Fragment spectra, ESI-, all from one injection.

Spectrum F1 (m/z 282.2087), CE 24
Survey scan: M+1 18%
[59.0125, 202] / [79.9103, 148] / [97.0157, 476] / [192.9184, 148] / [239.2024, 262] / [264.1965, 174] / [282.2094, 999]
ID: The ion is C16H28NO3-. tR 4.6 min.

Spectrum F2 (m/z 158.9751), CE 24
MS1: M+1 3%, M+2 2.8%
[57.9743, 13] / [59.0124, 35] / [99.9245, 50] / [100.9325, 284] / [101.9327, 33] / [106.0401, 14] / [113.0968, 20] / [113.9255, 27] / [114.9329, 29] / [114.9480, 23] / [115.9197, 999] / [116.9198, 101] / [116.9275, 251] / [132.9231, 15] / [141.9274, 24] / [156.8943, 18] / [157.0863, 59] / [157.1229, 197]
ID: Reads as inorganic or metal-containing ion. tR 3.7 min.

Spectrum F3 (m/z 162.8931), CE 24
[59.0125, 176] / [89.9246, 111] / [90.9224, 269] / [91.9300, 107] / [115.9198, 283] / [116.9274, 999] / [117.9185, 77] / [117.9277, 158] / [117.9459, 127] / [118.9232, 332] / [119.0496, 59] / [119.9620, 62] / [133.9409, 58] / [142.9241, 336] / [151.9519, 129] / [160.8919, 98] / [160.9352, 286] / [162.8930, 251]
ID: Reads as inorganic or metal-containing ion. The spectrum may be mixed. tR 3.8 min.

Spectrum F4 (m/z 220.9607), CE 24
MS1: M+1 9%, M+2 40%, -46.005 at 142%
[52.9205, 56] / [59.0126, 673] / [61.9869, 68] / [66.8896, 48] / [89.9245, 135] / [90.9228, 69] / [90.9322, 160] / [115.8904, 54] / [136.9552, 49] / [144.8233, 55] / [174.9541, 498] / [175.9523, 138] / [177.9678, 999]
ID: Reads as inorganic or metal-containing ion. tR 3.9 min.

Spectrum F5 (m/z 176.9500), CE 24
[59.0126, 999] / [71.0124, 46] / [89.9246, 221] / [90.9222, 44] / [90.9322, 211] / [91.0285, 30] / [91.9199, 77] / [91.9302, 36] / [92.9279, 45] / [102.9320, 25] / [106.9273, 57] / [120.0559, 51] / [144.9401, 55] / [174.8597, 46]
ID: Reads as inorganic or metal-containing ion. The spectrum may be mixed. tR 3.9 min.

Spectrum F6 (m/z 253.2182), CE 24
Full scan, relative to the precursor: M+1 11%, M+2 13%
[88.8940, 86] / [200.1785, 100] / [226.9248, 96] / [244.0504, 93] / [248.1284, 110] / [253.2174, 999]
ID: Tentative composition C16H29O2-. tR 4.6 min.

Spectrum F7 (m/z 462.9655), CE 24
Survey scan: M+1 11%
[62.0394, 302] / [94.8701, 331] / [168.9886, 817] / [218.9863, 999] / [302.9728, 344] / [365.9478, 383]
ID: Reads as inorganic or metal-containing ion. tR 4.1 min.

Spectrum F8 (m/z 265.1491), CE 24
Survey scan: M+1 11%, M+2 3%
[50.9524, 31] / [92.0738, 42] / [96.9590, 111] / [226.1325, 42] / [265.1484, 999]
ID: Tentative composition C12H25O4S-. tR 4.7 min.

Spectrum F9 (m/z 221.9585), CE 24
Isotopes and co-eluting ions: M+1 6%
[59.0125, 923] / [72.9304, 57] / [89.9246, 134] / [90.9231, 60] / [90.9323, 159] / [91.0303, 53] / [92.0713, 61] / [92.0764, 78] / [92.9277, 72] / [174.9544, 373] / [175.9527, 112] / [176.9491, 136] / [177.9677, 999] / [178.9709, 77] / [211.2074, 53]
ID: Reads as inorganic or metal-containing ion. tR 3.8 min.

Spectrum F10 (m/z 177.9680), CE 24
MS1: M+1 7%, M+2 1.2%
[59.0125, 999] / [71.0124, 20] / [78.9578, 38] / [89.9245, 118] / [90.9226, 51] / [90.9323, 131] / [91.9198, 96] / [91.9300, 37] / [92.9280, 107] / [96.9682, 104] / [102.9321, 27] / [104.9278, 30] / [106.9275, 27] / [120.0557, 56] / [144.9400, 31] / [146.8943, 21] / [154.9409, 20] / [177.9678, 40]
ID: Reads as inorganic or metal-containing ion. tR 3.3 min.

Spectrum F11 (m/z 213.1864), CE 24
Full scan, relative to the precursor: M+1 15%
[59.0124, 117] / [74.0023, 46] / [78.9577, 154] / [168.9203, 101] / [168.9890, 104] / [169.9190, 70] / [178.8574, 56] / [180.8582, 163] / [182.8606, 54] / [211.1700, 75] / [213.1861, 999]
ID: Tentative composition C13H25O2-. A better scan would help confirm this. tR 3.2 min.

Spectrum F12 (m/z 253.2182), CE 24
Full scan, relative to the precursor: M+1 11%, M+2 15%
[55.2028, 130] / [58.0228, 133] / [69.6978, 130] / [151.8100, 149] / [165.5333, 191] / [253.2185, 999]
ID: Tentative composition C16H29O2-. A better scan would help confirm this. tR 3.3 min.

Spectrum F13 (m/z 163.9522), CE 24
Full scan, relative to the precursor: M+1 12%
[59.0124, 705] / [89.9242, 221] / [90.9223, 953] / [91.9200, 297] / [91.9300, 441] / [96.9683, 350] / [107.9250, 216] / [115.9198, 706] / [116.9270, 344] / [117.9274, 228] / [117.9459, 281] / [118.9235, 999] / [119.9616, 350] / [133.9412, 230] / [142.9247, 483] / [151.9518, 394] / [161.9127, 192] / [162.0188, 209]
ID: Reads as inorganic or metal-containing ion. tR 3.7 min.

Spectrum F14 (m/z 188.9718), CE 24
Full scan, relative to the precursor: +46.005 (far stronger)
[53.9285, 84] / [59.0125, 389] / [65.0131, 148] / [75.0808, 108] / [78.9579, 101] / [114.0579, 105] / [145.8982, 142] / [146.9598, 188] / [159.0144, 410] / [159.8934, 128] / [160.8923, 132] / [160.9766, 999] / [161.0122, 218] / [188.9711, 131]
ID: Losses from the precursor: CO to 160.9766, C2H2O to 146.9598. tR 3.1 min.

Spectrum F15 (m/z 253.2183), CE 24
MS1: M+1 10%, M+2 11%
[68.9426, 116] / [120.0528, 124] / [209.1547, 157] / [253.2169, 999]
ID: A weak lead: FA 16:1, C16H30O2, [M-H]-. tR 3.9 min.

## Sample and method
Organism: Homo sapiens
Acquired on: Thermo Q Exactive Orbitrap
Run details: strain: mobilized peripheral blood CD34+ cells; material: cultured cells; chromatography: Reversed phase; ACQUITY UPLC HSS T3 (150 x 2.1mm,1.8um); group: mPB-CD34+
Title: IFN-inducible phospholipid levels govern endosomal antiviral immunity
